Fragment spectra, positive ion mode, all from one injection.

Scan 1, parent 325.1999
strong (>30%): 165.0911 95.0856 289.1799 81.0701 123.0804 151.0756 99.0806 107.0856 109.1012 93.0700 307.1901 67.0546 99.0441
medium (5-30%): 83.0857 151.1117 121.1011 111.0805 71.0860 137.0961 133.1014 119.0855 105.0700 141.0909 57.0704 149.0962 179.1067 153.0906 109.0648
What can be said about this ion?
Composition C18H29O5+; not identified further. A better scan would help confirm this. (p = 0.90). RT = 3.6 min.
Peaks:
  m/z 57.0704 C4H9+
  m/z 67.0546 C5H7+
  m/z 71.0860 C5H11+
  m/z 81.0701 C6H9+
  m/z 83.0857 C6H11+
  m/z 93.0700 C7H9+
  m/z 95.0856 C7H11+
  m/z 99.0441 C5H7O2+
  m/z 99.0806 C6H11O+
  m/z 105.0700 C8H9+
  m/z 107.0856 C8H11+
  m/z 109.0648 C7H9O+
  m/z 109.1012 C8H13+
  m/z 111.0805 C7H11O+
  m/z 119.0855 C9H11+
  m/z 121.1011 C9H13+
  m/z 123.0804 C8H11O+
  m/z 133.1014 C10H13+
  m/z 137.0961 C9H13O+
  m/z 141.0909 C8H13O2+
  m/z 149.0962 C10H13O+
  m/z 151.0756 C9H11O2+
  m/z 151.1117 C10H15O+
  m/z 153.0906 C9H13O2+
  m/z 165.0911 C10H13O2+
  m/z 179.1067 C11H15O2+
  m/z 289.1799 C18H25O3+ (2 H2O lost)
  m/z 307.1901 C18H27O4+ (H2O lost)

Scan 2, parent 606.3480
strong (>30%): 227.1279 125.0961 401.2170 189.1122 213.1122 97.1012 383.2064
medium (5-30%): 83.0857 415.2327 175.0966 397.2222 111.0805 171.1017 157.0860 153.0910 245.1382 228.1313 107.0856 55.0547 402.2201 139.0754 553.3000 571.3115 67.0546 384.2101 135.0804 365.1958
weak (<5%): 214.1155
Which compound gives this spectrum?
Best ion formula, uncertain: C29H52NO12+. RT = 3.6 min.
Peaks:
  m/z 55.0547 C4H7+
  m/z 67.0546 C5H7+
  m/z 83.0857 C6H11+
  m/z 97.1012 C7H13+
  m/z 107.0856 C8H11+
  m/z 111.0805 C7H11O+
  m/z 125.0961 C8H13O+
  m/z 135.0804 C9H11O+
  m/z 139.0754 C8H11O2+
  m/z 153.0910 C9H13O2+
  m/z 157.0860 C8H13O3+
  m/z 171.1017 C9H15O3+
  m/z 175.0966 C8H15O4+
  m/z 189.1122 C9H17O4+
  m/z 213.1122 C11H17O4+
  m/z 227.1279 C12H19O4+
  m/z 245.1382 C12H21O5+
  m/z 383.2064 C20H31O7+
  m/z 397.2222 C21H33O7+
  m/z 401.2170 C20H33O8+
  m/z 415.2327 C21H35O8+
  m/z 553.3000 C29H45O10+ (2 H2O + NH3 lost)
  m/z 571.3115 C29H47O11+ (H2O + NH3 lost)

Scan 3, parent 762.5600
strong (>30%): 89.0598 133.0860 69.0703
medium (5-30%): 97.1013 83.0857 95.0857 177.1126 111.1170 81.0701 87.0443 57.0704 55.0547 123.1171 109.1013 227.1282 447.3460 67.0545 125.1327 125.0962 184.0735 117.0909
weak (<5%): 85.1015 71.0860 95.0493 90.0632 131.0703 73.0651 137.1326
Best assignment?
Best ion formula, uncertain: C37H80NO14+. (p = 0.67). RT = 3.6 min.
Peaks:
  m/z 55.0547 C4H7+
  m/z 57.0704 C4H9+
  m/z 67.0545 C5H7+
  m/z 69.0703 C5H9+
  m/z 71.0860 C5H11+
  m/z 73.0651 C4H9O+
  m/z 81.0701 C6H9+
  m/z 83.0857 C6H11+
  m/z 85.1015 C6H13+
  m/z 87.0443 C4H7O2+
  m/z 89.0598 C4H9O2+
  m/z 95.0493 C6H7O+
  m/z 95.0857 C7H11+
  m/z 97.1013 C7H13+
  m/z 109.1013 C8H13+
  m/z 111.1170 C8H15+
  m/z 117.0909 C6H13O2+
  m/z 123.1171 C9H15+
  m/z 125.0962 C8H13O+
  m/z 125.1327 C9H17+
  m/z 131.0703 C6H11O3+
  m/z 133.0860 C6H13O3+
  m/z 137.1326 C10H17+
  m/z 177.1126 C8H17O4+
  m/z 227.1282 C12H19O4+

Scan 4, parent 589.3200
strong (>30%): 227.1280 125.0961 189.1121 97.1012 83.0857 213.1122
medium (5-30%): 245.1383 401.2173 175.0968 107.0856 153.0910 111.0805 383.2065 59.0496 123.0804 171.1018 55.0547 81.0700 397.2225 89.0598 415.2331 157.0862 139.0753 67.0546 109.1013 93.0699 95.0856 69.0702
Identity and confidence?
Best ion formula, uncertain: C29H49O12+. RT = 3.6 min.
Peaks:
  m/z 55.0547 C4H7+
  m/z 59.0496 C3H7O+
  m/z 67.0546 C5H7+
  m/z 69.0702 C5H9+
  m/z 81.0700 C6H9+
  m/z 83.0857 C6H11+
  m/z 89.0598 C4H9O2+
  m/z 93.0699 C7H9+
  m/z 95.0856 C7H11+
  m/z 97.1012 C7H13+
  m/z 107.0856 C8H11+
  m/z 109.1013 C8H13+
  m/z 111.0805 C7H11O+
  m/z 123.0804 C8H11O+
  m/z 125.0961 C8H13O+
  m/z 139.0753 C8H11O2+
  m/z 153.0910 C9H13O2+
  m/z 157.0862 C8H13O3+
  m/z 171.1018 C9H15O3+
  m/z 175.0968 C8H15O4+
  m/z 189.1121 C9H17O4+
  m/z 213.1122 C11H17O4+
  m/z 227.1280 C12H19O4+
  m/z 245.1383 C12H21O5+
  m/z 383.2065 C20H31O7+
  m/z 397.2225 C21H33O7+
  m/z 401.2173 C20H33O8+
  m/z 415.2331 C21H35O8+

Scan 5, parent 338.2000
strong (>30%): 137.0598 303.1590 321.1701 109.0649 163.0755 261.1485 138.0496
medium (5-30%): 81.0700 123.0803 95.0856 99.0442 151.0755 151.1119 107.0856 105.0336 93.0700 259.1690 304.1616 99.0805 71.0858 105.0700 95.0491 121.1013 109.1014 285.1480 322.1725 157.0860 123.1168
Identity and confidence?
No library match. No confident formula. Low-mass fragments fit 151.1119 C10H15O+, 123.1168 C9H15+, 121.1013 C9H13+, 109.1014 C8H13+, 107.0856 C8H11+, 105.0700 C8H9+, 99.0442 C5H7O2+, 95.0856 C7H11+, 93.0700 C7H9+, 81.0700 C6H9+, 71.0858 C5H11+. RT = 3.6 min

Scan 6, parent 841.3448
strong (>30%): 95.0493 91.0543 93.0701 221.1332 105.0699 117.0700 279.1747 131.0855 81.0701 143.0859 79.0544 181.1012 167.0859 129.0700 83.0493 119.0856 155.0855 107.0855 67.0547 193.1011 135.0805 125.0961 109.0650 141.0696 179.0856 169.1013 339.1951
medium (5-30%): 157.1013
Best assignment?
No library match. No confident formula. Low-mass fragments fit 169.1013 C13H13+, 157.1013 C12H13+, 155.0855 C12H11+, 143.0859 C11H11+, 141.0696 C11H9+, 131.0855 C10H11+, 129.0700 C10H9+, 119.0856 C9H11+, 117.0700 C9H9+, 109.0650 C7H9O+, 107.0855 C8H11+, 105.0699 C8H9+, 95.0493 C6H7O+, 93.0701 C7H9+, 91.0543 C7H7+, 83.0493 C5H7O+, 81.0701 C6H9+, 79.0544 C6H7+, 67.0547 C5H7+. RT = 3.6 min

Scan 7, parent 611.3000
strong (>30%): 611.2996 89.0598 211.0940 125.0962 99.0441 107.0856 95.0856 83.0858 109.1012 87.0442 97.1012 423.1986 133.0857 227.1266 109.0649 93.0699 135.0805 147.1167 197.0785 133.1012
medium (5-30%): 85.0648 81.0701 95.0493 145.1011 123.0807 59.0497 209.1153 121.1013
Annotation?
Best ion formula, uncertain: C38H43O7+. A better scan would help confirm this. (p = 0.69). RT = 3.6 min.
Peaks:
  m/z 59.0497 C3H7O+
  m/z 81.0701 C6H9+
  m/z 83.0858 C6H11+
  m/z 85.0648 C5H9O+
  m/z 87.0442 C4H7O2+
  m/z 93.0699 C7H9+
  m/z 95.0493 C6H7O+
  m/z 95.0856 C7H11+
  m/z 97.1012 C7H13+
  m/z 99.0441 C5H7O2+
  m/z 107.0856 C8H11+
  m/z 109.0649 C7H9O+
  m/z 109.1012 C8H13+
  m/z 121.1013 C9H13+
  m/z 123.0807 C8H11O+
  m/z 125.0962 C8H13O+
  m/z 133.1012 C10H13+
  m/z 135.0805 C9H11O+
  m/z 145.1011 C11H13+
  m/z 147.1167 C11H15+
  m/z 227.1266 C12H19O4+
  m/z 611.2996 precursor
Chance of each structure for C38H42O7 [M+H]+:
  Blepharocalyxin C, Oc1ccc(C=CC(CC(O)CCc2ccc(O)cc2)C2C(O)CC(CCc3ccc(O)cc3)OC2c2ccc(O)cc2)cc1: 0.08
  Oc1ccc(C=CC(C(O)CCCc2ccc(O)cc2)C2C(O)CC(CCc3ccc(O)cc3)OC2c2ccc(O)cc2)cc1: 0.03
  none of these: 0.89

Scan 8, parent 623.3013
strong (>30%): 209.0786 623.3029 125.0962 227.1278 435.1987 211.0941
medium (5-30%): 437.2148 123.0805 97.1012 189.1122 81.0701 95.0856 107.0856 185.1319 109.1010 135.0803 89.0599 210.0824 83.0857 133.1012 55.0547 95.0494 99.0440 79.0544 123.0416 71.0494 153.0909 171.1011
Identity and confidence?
Best ion formula, uncertain: C30H48NaO12+. (p = 0.58). RT = 3.6 min.
Peaks:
  m/z 55.0547 C4H7+
  m/z 71.0494 C4H7O+
  m/z 79.0544 C6H7+
  m/z 81.0701 C6H9+
  m/z 83.0857 C6H11+
  m/z 89.0599 C4H9O2+
  m/z 95.0494 C6H7O+
  m/z 95.0856 C7H11+
  m/z 97.1012 C7H13+
  m/z 99.0440 C5H7O2+
  m/z 107.0856 C8H11+
  m/z 109.1010 C8H13+
  m/z 123.0416 C5H8NaO2+
  m/z 123.0805 C8H11O+
  m/z 125.0962 C8H13O+
  m/z 133.1012 C10H13+
  m/z 135.0803 C9H11O+
  m/z 153.0909 C9H13O2+
  m/z 171.1011 C9H15O3+
  m/z 185.1319 C14H17+
  m/z 189.1122 C9H17O4+
  m/z 209.0786 C9H14NaO4+
  m/z 211.0941 C9H16NaO4+
  m/z 227.1278 C12H19O4+
  m/z 435.1987 C21H32NaO8+
  m/z 623.3029 precursor

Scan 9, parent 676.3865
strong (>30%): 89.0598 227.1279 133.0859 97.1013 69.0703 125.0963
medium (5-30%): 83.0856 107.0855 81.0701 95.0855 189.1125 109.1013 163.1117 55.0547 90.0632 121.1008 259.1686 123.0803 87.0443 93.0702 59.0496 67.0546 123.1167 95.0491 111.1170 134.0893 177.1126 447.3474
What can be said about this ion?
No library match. No confident formula. Low-mass fragments fit 125.0963 C8H13O+, 123.1167 C9H15+, 121.1008 C9H13+, 111.1170 C8H15+, 109.1013 C8H13+, 107.0855 C8H11+, 97.1013 C7H13+, 95.0855 C7H11+, 93.0702 C7H9+, 89.0598 C4H9O2+, 87.0443 C4H7O2+, 83.0856 C6H11+, 81.0701 C6H9+, 69.0703 C5H9+, 67.0546 C5H7+, 59.0496 C3H7O+, 55.0547 C4H7+. RT = 3.6 min

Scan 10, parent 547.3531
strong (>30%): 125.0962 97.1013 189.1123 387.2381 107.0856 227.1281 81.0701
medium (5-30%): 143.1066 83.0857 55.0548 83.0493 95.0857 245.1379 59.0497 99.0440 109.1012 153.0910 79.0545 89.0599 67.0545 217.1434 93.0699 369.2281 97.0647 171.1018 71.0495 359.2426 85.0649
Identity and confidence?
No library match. No confident formula. Low-mass fragments fit 171.1018 C9H15O3+, 109.1012 C8H13+, 107.0856 C8H11+, 97.1013 C7H13+, 95.0857 C7H11+, 93.0699 C7H9+, 89.0599 C4H9O2+, 83.0857 C6H11+, 83.0493 C5H7O+, 81.0701 C6H9+, 79.0545 C6H7+, 71.0495 C4H7O+, 67.0545 C5H7+, 59.0497 C3H7O+, 55.0548 C4H7+. RT = 3.6 min

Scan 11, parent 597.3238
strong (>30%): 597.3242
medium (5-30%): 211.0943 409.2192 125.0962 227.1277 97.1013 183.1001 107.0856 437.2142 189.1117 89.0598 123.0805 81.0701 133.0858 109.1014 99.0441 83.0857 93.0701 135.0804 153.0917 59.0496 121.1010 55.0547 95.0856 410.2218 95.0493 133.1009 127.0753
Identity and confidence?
Best ion formula, uncertain: C29H50NaO11+. RT = 3.6 min.
Peaks:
  m/z 55.0547 C4H7+
  m/z 59.0496 C3H7O+
  m/z 81.0701 C6H9+
  m/z 83.0857 C6H11+
  m/z 89.0598 C4H9O2+
  m/z 93.0701 C7H9+
  m/z 95.0493 C6H7O+
  m/z 95.0856 C7H11+
  m/z 97.1013 C7H13+
  m/z 99.0441 C5H7O2+
  m/z 107.0856 C8H11+
  m/z 109.1014 C8H13+
  m/z 121.1010 C9H13+
  m/z 123.0805 C8H11O+
  m/z 125.0962 C8H13O+
  m/z 127.0753 C7H11O2+
  m/z 133.0858 C6H13O3+
  m/z 133.1009 C10H13+
  m/z 135.0804 C9H11O+
  m/z 153.0917 C9H13O2+
  m/z 183.1001 C8H16NaO3+
  m/z 189.1117 C9H17O4+
  m/z 211.0943 C9H16NaO4+
  m/z 227.1277 C12H19O4+
  m/z 409.2192 C20H34NaO7+
  m/z 437.2142 C21H34NaO8+
  m/z 597.3242 precursor

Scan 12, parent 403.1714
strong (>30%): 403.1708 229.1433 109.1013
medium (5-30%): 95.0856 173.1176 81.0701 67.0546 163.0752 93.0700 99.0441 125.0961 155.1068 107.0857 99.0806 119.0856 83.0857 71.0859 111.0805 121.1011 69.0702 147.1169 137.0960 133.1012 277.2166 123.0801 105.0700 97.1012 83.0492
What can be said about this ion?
Ion C20H28NaO7+, likely [M+Na]+ of C20H28O7; structure open. This ion alone may not settle the call. (p = 0.88). RT = 3.6 min.
Peaks:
  m/z 67.0546 C5H7+
  m/z 69.0702 C5H9+
  m/z 71.0859 C5H11+
  m/z 81.0701 C6H9+
  m/z 83.0492 C5H7O+
  m/z 83.0857 C6H11+
  m/z 93.0700 C7H9+
  m/z 95.0856 C7H11+
  m/z 97.1012 C7H13+
  m/z 99.0441 C5H7O2+
  m/z 99.0806 C6H11O+
  m/z 105.0700 C8H9+
  m/z 107.0857 C8H11+
  m/z 109.1013 C8H13+
  m/z 111.0805 C7H11O+
  m/z 119.0856 C9H11+
  m/z 121.1011 C9H13+
  m/z 123.0801 C8H11O+
  m/z 125.0961 C8H13O+
  m/z 133.1012 C10H13+
  m/z 137.0960 C9H13O+
  m/z 147.1169 C11H15+
  m/z 155.1068 C9H15O2+
  m/z 163.0752 C10H11O2+
  m/z 173.1176 C9H17O3+
  m/z 229.1433 C12H21O4+
  m/z 403.1708 precursor

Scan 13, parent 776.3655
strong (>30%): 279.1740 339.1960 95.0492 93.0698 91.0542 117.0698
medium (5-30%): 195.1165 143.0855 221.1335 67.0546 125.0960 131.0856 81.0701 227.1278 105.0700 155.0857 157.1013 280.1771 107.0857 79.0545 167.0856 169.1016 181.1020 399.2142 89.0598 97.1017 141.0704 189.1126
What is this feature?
Ion C36H58NO17+, likely [M+NH4]+ of C36H54O17; structure open. (p = 0.83). RT = 3.6 min.
Peaks:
  m/z 67.0546 C5H7+
  m/z 79.0545 C6H7+
  m/z 81.0701 C6H9+
  m/z 89.0598 C4H9O2+
  m/z 91.0542 C7H7+
  m/z 93.0698 C7H9+
  m/z 95.0492 C6H7O+
  m/z 97.1017 C7H13+
  m/z 105.0700 C8H9+
  m/z 107.0857 C8H11+
  m/z 117.0698 C9H9+
  m/z 125.0960 C8H13O+
  m/z 131.0856 C10H11+
  m/z 141.0704 C11H9+
  m/z 143.0855 C11H11+
  m/z 155.0857 C12H11+
  m/z 157.1013 C12H13+
  m/z 167.0856 C13H11+
  m/z 169.1016 C13H13+
  m/z 181.1020 C14H13+
  m/z 189.1126 C9H17O4+
  m/z 195.1165 C15H15+
  m/z 221.1335 C17H17+
  m/z 227.1278 C12H19O4+
  m/z 279.1740 C20H23O+
  m/z 339.1960 C22H27O3+

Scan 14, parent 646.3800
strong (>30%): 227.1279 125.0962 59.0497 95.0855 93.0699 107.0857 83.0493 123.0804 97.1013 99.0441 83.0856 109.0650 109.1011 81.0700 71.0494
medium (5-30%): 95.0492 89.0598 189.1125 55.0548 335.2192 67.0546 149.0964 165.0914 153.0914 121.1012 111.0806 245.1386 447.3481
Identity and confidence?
Best ion formula, uncertain: C32H56NO12+. This ion alone may not settle the call. (p = 0.81). RT = 3.6 min.
Peaks:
  m/z 55.0548 C4H7+
  m/z 59.0497 C3H7O+
  m/z 67.0546 C5H7+
  m/z 71.0494 C4H7O+
  m/z 81.0700 C6H9+
  m/z 83.0493 C5H7O+
  m/z 83.0856 C6H11+
  m/z 89.0598 C4H9O2+
  m/z 93.0699 C7H9+
  m/z 95.0492 C6H7O+
  m/z 95.0855 C7H11+
  m/z 97.1013 C7H13+
  m/z 99.0441 C5H7O2+
  m/z 107.0857 C8H11+
  m/z 109.0650 C7H9O+
  m/z 109.1011 C8H13+
  m/z 111.0806 C7H11O+
  m/z 121.1012 C9H13+
  m/z 123.0804 C8H11O+
  m/z 125.0962 C8H13O+
  m/z 149.0964 C10H13O+
  m/z 153.0914 C9H13O2+
  m/z 165.0914 C10H13O2+
  m/z 189.1125 C9H17O4+
  m/z 227.1279 C12H19O4+
  m/z 245.1386 C12H21O5+
  m/z 447.3481 C28H47O4+

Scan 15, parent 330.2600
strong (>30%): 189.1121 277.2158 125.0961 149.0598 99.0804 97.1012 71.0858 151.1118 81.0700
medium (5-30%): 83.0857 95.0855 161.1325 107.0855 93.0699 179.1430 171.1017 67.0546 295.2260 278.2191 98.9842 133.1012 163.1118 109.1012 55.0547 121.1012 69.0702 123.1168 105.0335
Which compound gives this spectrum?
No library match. No confident formula. Low-mass fragments fit 123.1168 C9H15+, 121.1012 C9H13+, 109.1012 C8H13+, 107.0855 C8H11+, 97.1012 C7H13+, 95.0855 C7H11+, 93.0699 C7H9+, 83.0857 C6H11+, 81.0700 C6H9+, 71.0858 C5H11+, 69.0702 C5H9+, 67.0546 C5H7+, 55.0547 C4H7+. RT = 3.5 min

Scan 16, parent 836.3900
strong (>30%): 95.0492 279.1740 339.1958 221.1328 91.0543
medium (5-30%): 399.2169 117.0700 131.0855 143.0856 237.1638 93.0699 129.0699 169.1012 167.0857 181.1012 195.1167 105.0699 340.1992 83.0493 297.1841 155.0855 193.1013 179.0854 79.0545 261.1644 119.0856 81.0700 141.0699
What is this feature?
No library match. No confident formula. Low-mass fragments fit 169.1012 C13H13+, 155.0855 C12H11+, 143.0856 C11H11+, 141.0699 C11H9+, 131.0855 C10H11+, 129.0699 C10H9+, 119.0856 C9H11+, 117.0700 C9H9+, 105.0699 C8H9+, 93.0699 C7H9+, 91.0543 C7H7+, 83.0493 C5H7O+, 81.0700 C6H9+, 79.0545 C6H7+. RT = 3.6 min

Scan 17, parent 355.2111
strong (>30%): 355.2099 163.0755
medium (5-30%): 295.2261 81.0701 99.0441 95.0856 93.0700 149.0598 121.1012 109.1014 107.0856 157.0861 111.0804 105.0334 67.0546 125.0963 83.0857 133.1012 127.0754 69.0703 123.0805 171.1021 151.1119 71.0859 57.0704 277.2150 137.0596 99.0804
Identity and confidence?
Best ion formula, uncertain: C19H31O6+. This ion alone may not settle the call. (p = 0.78). RT = 3.6 min.
Peaks:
  m/z 57.0704 C4H9+
  m/z 67.0546 C5H7+
  m/z 69.0703 C5H9+
  m/z 71.0859 C5H11+
  m/z 81.0701 C6H9+
  m/z 83.0857 C6H11+
  m/z 93.0700 C7H9+
  m/z 95.0856 C7H11+
  m/z 99.0441 C5H7O2+
  m/z 99.0804 C6H11O+
  m/z 105.0334 C7H5O+
  m/z 107.0856 C8H11+
  m/z 109.1014 C8H13+
  m/z 111.0804 C7H11O+
  m/z 121.1012 C9H13+
  m/z 123.0805 C8H11O+
  m/z 125.0963 C8H13O+
  m/z 127.0754 C7H11O2+
  m/z 133.1012 C10H13+
  m/z 137.0596 C8H9O2+
  m/z 149.0598 C9H9O2+
  m/z 151.1119 C10H15O+
  m/z 157.0861 C8H13O3+
  m/z 163.0755 C10H11O2+
  m/z 171.1021 C9H15O3+
  m/z 277.2150 C18H29O2+ (CH2O4 lost)
  m/z 355.2099 precursor

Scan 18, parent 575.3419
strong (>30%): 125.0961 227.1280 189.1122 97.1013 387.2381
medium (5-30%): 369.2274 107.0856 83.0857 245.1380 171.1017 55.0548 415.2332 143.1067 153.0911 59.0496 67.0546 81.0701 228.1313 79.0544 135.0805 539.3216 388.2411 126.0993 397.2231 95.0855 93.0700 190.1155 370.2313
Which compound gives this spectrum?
Best ion formula, uncertain: C29H51O11+. RT = 3.6 min.
Peaks:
  m/z 55.0548 C4H7+
  m/z 59.0496 C3H7O+
  m/z 67.0546 C5H7+
  m/z 79.0544 C6H7+
  m/z 81.0701 C6H9+
  m/z 83.0857 C6H11+
  m/z 93.0700 C7H9+
  m/z 95.0855 C7H11+
  m/z 97.1013 C7H13+
  m/z 107.0856 C8H11+
  m/z 125.0961 C8H13O+
  m/z 135.0805 C9H11O+
  m/z 143.1067 C8H15O2+
  m/z 153.0911 C9H13O2+
  m/z 171.1017 C9H15O3+
  m/z 189.1122 C9H17O4+
  m/z 227.1280 C12H19O4+
  m/z 245.1380 C12H21O5+
  m/z 369.2274 C20H33O6+
  m/z 387.2381 C20H35O7+
  m/z 397.2231 C21H33O7+
  m/z 415.2332 C21H35O8+
  m/z 539.3216 C29H47O9+ (2 H2O lost)

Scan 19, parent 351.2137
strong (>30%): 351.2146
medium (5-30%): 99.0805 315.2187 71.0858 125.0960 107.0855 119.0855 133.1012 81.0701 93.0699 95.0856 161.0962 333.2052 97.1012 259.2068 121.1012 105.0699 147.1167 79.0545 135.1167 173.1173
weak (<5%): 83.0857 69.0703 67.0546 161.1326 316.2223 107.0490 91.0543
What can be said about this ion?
Ion C18H32NaO5+, likely [M+Na]+ of C18H32O5; structure open. A better scan would help confirm this. (p = 0.72). RT = 3.6 min.
Peaks:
  m/z 67.0546 C5H7+
  m/z 69.0703 C5H9+
  m/z 71.0858 C5H11+
  m/z 79.0545 C6H7+
  m/z 81.0701 C6H9+
  m/z 83.0857 C6H11+
  m/z 91.0543 C7H7+
  m/z 93.0699 C7H9+
  m/z 95.0856 C7H11+
  m/z 97.1012 C7H13+
  m/z 99.0805 C6H11O+
  m/z 105.0699 C8H9+
  m/z 107.0490 C7H7O+
  m/z 107.0855 C8H11+
  m/z 119.0855 C9H11+
  m/z 121.1012 C9H13+
  m/z 125.0960 C8H13O+
  m/z 133.1012 C10H13+
  m/z 135.1167 C10H15+
  m/z 147.1167 C11H15+
  m/z 161.0962 C11H13O+
  m/z 161.1326 C12H17+
  m/z 173.1173 C9H17O3+
  m/z 259.2068 C18H27O+ (H5NaO4 lost)
  m/z 333.2052 C18H30NaO4+ (H2O lost)
  m/z 351.2146 precursor

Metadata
Species: Homo sapiens
Acquired on: Q Exactive
Method: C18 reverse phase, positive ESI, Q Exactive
Extract: ethanol-water (9:1)
Material: oral cavity swab
Time: day 3
Keywords: SEED, untargeted metabolomics, fecal
